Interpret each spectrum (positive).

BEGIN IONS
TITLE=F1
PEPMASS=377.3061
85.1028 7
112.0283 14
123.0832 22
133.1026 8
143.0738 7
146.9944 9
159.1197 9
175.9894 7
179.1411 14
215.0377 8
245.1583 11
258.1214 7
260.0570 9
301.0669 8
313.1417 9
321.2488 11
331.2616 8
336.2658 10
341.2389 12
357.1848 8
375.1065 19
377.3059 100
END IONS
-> Best ion formula, uncertain: C24H41O3+. This scan alone may not settle the call. RT = 10.1 min

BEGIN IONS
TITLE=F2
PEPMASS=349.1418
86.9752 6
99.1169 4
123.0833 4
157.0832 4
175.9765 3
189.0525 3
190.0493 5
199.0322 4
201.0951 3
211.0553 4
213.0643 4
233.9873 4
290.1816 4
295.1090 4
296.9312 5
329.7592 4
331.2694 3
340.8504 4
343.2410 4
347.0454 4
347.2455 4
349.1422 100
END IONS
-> Best ion formula, uncertain: C20H22NaO4+. This scan alone may not settle the call. RT = 10.1 min

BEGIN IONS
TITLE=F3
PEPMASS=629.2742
510.2037 6
526.3299 6
539.2406 100 C33H32N4NaO2+ (loss of C3H6O3)
540.2439 43
541.2493 6
583.2347 6
629.2717 31 C36H38N4NaO5+ precursor
END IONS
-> Ion C36H38N4NaO5+, likely [M+Na]+ of C36H38N4O5; structure open. RT = 10.1 min

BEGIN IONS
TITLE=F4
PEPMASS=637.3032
181.0877 16
196.1131 11 C14H14N+
238.1597 8 C17H20N+
266.1550 26 C18H20NO+
267.1587 8
284.1655 12 C18H22NO2+
461.2038 9
476.2211 18
485.2333 11
503.2454 10 C32H31N4O2+
515.2500 9
521.2597 14
531.2410 17
532.2363 9 C34H32N2O4+•
549.2488 24 C33H33N4O4+ (loss of C4H8O2)
550.2549 10
559.2293 14
560.2404 9 C34H32N4O4+•
591.2617 34 C35H35N4O5+ (loss of C2H6O)
592.2625 13
635.2953 12
637.3039 100 C37H41N4O6+ precursor
END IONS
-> Best ion formula, uncertain: C37H41N4O6+. Class: Tetrapyrroles and derivatives. RT = 10.2 min.
Structure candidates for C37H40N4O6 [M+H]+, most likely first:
- C=Cc1c2[nH]c(c1C)C=C1NC(=C3c4[nH]c(c(C)c4C(=O)C3C(=O)OC)C=c3[nH]c(c(C=O)c3CC)=C2)C(CCC(=O)OCC)C1C 0.20
- CCOC(=O)C=Cc1c(C)c2cc3cc(C)c(cc4nc(cc5nc(cc1[nH]2)C(C)=C5CCC(=O)OC)C(CCC(=O)OC)=C4C)[nH]3 0.04
- none of these 0.76

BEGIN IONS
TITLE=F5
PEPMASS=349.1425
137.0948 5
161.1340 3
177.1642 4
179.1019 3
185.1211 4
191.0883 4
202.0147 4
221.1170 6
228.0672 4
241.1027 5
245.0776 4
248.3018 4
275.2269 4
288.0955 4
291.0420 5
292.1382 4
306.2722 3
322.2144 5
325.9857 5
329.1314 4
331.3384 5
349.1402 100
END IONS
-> Best ion formula, uncertain: C20H22NaO4+. This scan alone may not settle the call. RT = 10.2 min

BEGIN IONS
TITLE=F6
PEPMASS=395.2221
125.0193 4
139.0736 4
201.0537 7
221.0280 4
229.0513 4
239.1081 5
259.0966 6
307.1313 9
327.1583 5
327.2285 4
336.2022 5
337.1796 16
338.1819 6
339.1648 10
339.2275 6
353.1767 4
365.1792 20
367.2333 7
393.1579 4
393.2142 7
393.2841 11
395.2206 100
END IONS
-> Best ion formula, uncertain: C25H31O4+. This scan alone may not settle the call. RT = 10.2 min

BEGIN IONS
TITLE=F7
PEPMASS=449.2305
403.1885 100 C24H28NaO4+ (loss of C2H6O)
404.1933 22
449.2334 22 C26H34NaO5+ precursor
END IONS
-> Ion C26H34NaO5+, likely [M+Na]+ of C26H34O5; structure open. RT = 10.2 min

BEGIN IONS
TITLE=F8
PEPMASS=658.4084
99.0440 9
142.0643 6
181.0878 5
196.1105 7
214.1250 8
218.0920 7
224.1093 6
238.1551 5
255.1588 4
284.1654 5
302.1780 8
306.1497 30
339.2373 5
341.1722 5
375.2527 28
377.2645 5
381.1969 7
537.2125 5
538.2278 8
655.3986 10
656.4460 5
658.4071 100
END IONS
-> Low-mass fragments fit 99.0440 C5H7O2+. Formula: undetermined. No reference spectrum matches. RT = 10.2 min

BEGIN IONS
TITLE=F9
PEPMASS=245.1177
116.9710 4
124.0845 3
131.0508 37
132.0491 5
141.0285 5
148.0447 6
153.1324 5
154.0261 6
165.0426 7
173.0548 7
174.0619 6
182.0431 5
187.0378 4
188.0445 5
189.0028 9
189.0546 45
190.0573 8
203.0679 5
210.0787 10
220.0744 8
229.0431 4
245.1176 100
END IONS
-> Tentatively Osthole, COc1ccc2ccc(=O)oc2c1CC=C(C)C or a related isomer (C15H16O3, [M+H]+). RT = 10.2 min

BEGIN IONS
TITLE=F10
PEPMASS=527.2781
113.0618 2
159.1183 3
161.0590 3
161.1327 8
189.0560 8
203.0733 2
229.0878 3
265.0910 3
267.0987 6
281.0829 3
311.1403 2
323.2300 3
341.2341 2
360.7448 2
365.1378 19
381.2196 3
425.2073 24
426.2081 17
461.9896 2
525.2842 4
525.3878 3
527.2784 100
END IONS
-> Losses from the precursor: C6H10O4 to 381.2196. Low-mass fragments fit 161.1327 C12H17+. Formula: undetermined. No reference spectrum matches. RT = 10.2 min

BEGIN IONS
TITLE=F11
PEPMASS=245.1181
83.0859 6 C6H11+
115.0524 5
115.9664 7
131.0513 15
137.0421 9
143.0762 5
154.1196 5
172.9826 7
183.1054 6
187.0393 17 C11H7O3+ (loss of C4H10)
188.0718 6
189.0544 100 C11H9O3+ (loss of C4H8)
190.0565 12
194.1322 7
202.0581 8
213.0831 5
219.0753 7
229.0270 7
229.0868 7 C14H13O3+ (loss of CH4)
235.8994 5
241.1336 8
245.1166 83 C15H17O3+ precursor
END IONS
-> [M+H]+ of C15H16O3; best candidate, uncertain: Osthole, COc1ccc2ccc(=O)oc2c1CC=C(C)C. Class: Coumarins and derivatives. RT = 10.2 min.
Structure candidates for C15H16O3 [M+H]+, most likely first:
- Osthole, COc1ccc2ccc(=O)oc2c1CC=C(C)C 0.58
- none of these 0.42

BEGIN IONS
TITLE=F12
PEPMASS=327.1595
155.0870 3
183.0797 5 C13H11O+
185.0615 3
203.0339 3 C11H7O4+
211.0743 3
213.0527 4
215.0290 3
227.0663 3
231.0658 3 C13H11O4+ (loss of C7H12)
239.0705 24 C15H11O3+ (loss of C5H12O)
240.0771 4
241.0513 9
241.0822 4
253.0853 8 C16H13O3+ (loss of C4H10O)
255.0662 3 C15H11O4+ (loss of C5H12)
259.0978 7
271.0962 21 C16H15O4+ (loss of C4H8)
272.1010 6
281.1201 4
285.1129 22 C17H17O4+ (loss of C3H6)
297.1107 20
327.1599 100 C20H23O4+ precursor
END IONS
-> Ion C20H23O4+, likely [M+H]+ of C20H22O4; structure open. This scan alone may not settle the call. RT = 10.3 min.
Structure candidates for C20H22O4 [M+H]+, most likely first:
- Dentatin, C=CC(C)(C)c1c2c(c(OC)c3ccc(=O)oc13)C=CC(C)(C)O2 0.30
- COc1c(O)cc(C=Cc2cc(O)cc(O)c2)cc1CC=C(C)C 0.04
- CC=CCc1c(C=Cc2ccc(O)c(OC)c2)cc(O)cc1OC 0.04
- none of these 0.62

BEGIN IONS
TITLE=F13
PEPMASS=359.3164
81.0692 17 C6H9+
83.0858 8 C6H11+
85.1011 15 C6H13+
95.0865 37 C7H11+
97.1001 23
99.1180 5
109.1015 23 C8H13+
111.1180 17
113.1318 5 C8H17+
123.1185 14
137.1335 10 C10H17+
209.0810 5
259.1000 6
267.2702 54
268.2746 14
285.2823 19
286.2797 5
341.3062 100 C21H41O3+ (loss of H2O)
342.3116 32
END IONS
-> Ion formula C21H43O4+; adduct and structure open. This scan alone may not settle the call. RT = 10.3 min

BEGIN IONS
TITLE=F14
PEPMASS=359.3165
75.0446 9 C3H7O2+
81.0695 7 C6H9+
82.0726 5
83.0844 7
85.1004 20 C6H13+
95.0841 18
97.1009 9 C7H13+
109.1018 14 C8H13+
113.1350 10
123.1148 15
137.1334 10 C10H17+
153.1621 5
179.1791 5 C13H23+
249.2615 9
267.2689 73 C18H35O+ (loss of C3H8O3)
268.2704 16
269.2772 4
285.2807 8
286.2859 4
341.3059 100 C21H41O3+ (loss of H2O)
342.3070 23
343.3124 5
END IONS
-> Ion formula C21H43O4+; adduct and structure open. This scan alone may not settle the call. RT = 10.3 min

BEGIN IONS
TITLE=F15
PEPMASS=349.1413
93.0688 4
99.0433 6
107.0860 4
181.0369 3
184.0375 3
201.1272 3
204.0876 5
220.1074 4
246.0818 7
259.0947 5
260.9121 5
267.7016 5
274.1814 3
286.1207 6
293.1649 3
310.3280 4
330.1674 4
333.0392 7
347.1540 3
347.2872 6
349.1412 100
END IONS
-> Best ion formula, uncertain: C20H22NaO4+. This scan alone may not settle the call. RT = 10.3 min

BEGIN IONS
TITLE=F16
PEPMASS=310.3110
81.0692 6 C6H9+
83.0857 12 C6H11+
85.1002 2
86.0971 3 C5H12N+
97.0675 5
97.1019 7 C7H13+
100.0761 3 C5H10NO+
111.1176 5 C8H15+
114.0915 3 C6H12NO+
128.1064 4 C7H14NO+
135.1178 7 C10H15+
139.1107 4
149.1316 3 C11H17+
163.1478 5 C12H19+
170.1556 4
191.1800 3
198.1854 3 C12H24NO+
226.2184 4
275.2739 4 C20H35+ (loss of H2O + NH3)
293.2888 20
297.1231 2
310.3118 100 C20H40NO+ precursor
END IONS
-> Ion formula C20H40NO+; adduct and structure open. RT = 10.4 min

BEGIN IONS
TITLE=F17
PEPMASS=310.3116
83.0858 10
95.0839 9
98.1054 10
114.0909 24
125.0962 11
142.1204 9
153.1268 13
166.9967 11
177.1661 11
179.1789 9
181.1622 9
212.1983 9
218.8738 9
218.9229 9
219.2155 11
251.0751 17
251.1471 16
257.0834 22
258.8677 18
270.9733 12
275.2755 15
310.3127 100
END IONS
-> Losses from the precursor: H2O + NH3 to 275.2755. Low-mass fragments fit 125.0962 C8H13O+, 83.0858 C6H11+. Formula: undetermined. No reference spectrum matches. RT = 10.4 min

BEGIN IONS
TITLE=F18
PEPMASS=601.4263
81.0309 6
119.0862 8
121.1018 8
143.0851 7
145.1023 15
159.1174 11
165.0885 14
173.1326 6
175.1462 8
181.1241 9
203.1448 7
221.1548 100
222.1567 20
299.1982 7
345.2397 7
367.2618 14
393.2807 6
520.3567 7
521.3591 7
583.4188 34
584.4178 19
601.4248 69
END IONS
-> Ion formula C40H57O4+; adduct and structure open. This scan alone may not settle the call. RT = 10.4 min

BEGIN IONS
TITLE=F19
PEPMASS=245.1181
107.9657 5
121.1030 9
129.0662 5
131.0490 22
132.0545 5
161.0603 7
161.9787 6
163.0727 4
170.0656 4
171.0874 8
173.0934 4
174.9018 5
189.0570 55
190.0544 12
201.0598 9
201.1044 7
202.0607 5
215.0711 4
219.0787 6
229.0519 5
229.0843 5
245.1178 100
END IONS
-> Best ion formula, uncertain: C15H17O3+. RT = 10.4 min

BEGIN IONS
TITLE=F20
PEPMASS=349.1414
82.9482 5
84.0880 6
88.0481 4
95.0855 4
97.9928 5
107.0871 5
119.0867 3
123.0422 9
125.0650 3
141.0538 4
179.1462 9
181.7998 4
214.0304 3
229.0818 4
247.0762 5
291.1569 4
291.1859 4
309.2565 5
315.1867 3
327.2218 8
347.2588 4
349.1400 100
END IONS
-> Best ion formula, uncertain: C20H22NaO4+. This scan alone may not settle the call. RT = 10.5 min

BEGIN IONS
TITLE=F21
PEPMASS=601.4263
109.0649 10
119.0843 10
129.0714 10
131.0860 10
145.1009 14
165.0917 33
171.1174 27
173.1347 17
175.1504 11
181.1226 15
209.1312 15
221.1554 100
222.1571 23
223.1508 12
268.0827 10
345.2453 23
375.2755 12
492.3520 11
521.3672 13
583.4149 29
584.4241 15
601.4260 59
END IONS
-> Best ion formula, uncertain: C40H57O4+. RT = 10.5 min

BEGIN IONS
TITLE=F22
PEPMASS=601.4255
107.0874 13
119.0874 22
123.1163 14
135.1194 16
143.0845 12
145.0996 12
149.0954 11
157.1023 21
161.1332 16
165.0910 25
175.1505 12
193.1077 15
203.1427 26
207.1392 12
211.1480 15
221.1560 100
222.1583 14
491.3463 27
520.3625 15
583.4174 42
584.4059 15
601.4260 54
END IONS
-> Best ion formula, uncertain: C40H57O4+. Some main peaks are unassigned, so the spectrum may be mixed. RT = 10.5 min

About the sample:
Organism: Citrus sinensis
MS platform: maXis 4G
Preparation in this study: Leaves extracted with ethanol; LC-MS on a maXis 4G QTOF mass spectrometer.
Material: leaf
Method: maXis 4G LC-MS
Extract: ethanol
Data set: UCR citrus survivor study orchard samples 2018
